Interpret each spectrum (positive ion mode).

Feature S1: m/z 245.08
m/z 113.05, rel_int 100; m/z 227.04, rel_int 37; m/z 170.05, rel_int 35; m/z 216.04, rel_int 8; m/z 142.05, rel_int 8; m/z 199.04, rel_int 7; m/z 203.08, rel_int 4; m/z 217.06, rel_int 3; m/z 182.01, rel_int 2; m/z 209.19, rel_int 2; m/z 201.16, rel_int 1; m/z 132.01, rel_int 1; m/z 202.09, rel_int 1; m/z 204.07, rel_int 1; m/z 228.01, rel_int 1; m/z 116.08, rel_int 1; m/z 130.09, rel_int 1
Best ion formula, uncertain: C9H13N2O6+. A better scan would help confirm this. Elutes at 11.2 min. Energy setting: 35.

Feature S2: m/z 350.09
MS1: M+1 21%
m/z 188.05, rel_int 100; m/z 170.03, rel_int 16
Likely formula C13H19NO8S ([M+H]+, ion C13H20NO8S+). A better scan would help confirm this. Confidence 0.79. Elutes at 13.3 min. Energy setting: 35.

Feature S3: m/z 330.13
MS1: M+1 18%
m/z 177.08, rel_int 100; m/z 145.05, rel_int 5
Best ion formula, uncertain: C18H20NO5+. Confidence 0.61. Elutes at 24.2 min. Energy setting: 35.

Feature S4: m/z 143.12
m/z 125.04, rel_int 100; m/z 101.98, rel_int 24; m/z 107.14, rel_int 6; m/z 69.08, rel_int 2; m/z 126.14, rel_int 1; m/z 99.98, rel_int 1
Best ion formula, uncertain: C7H15N2O+. Elutes at 27.5 min. Energy setting: 35.

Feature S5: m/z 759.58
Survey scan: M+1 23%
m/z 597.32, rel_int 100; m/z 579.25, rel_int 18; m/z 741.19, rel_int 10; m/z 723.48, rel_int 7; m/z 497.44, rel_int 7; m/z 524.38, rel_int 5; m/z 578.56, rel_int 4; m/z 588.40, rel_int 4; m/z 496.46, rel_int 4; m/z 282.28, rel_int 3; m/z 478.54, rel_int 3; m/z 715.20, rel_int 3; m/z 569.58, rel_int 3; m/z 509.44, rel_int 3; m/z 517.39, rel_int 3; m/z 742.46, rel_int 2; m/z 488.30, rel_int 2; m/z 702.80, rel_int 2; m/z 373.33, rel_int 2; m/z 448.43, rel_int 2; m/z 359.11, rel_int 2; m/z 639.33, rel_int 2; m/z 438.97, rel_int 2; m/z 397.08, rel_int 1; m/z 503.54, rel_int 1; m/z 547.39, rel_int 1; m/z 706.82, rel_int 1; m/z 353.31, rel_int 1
Best ion formula, uncertain: C42H81NO8P+. What was isolated is the M+1 isotope of that ion. Elutes at 29.9 min. Energy setting: 35.

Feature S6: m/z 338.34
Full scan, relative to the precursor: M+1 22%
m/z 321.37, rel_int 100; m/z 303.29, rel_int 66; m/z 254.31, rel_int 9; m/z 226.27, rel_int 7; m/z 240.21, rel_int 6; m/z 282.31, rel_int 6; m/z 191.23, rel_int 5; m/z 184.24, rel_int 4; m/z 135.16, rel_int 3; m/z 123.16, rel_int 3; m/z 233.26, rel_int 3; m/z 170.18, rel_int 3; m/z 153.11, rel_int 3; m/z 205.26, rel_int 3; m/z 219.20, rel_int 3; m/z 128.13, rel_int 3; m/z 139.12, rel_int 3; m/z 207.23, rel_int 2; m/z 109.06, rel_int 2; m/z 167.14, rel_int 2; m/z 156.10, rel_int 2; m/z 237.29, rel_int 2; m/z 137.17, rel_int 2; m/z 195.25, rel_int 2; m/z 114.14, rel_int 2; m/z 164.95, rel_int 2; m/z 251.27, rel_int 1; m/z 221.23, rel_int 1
Best ion formula, uncertain: C22H44NO+. A better scan would help confirm this. Elutes at 41.1 min. Energy setting: 35.

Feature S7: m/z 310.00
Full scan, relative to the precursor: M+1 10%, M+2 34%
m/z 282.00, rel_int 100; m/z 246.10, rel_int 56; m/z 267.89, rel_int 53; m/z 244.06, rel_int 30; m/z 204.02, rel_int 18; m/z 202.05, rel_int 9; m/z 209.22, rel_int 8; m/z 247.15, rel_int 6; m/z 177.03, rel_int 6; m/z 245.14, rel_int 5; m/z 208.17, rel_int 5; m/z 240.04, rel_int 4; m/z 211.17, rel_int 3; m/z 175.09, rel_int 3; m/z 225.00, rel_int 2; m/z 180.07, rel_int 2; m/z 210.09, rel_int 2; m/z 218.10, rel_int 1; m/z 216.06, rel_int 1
Reads as inorganic or metal-containing ion. A better scan would help confirm this. Confidence 0.78. Elutes at 56.8 min. Energy setting: 35.

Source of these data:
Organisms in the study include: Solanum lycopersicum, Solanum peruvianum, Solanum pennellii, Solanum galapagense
MS platform: LTQ-FT (Thermo Fisher Scientific)
This injection: cultivar: LA1589; organism: Solanum pimpinellifolium; tissue: fruit
Project: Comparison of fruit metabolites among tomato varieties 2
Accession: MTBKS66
